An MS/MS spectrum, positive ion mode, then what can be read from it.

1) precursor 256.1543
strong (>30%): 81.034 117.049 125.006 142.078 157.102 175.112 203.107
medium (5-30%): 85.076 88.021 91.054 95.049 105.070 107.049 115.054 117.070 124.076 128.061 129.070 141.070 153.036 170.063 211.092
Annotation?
Low-mass fragments fit 107.049 C7H7O+, 105.070 C8H9+, 95.049 C6H7O+, 91.054 C7H7+, 85.076 C4H9N2+, 81.034 C5H5O+. Elutes at 7.2 min.

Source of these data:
Source: Homo sapiens
MS platform: Q Exactive
Preparation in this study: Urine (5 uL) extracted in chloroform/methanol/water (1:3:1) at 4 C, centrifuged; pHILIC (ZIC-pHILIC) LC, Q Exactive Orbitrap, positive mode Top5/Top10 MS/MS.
Sample metadata: clinical group: resistant hypertension patients; material: urine; smoking: ExSmoker; method: pHILIC, Q Exactive, positive mode MS/MS; extract: chloroform/methanol/water (1:3:1)
Data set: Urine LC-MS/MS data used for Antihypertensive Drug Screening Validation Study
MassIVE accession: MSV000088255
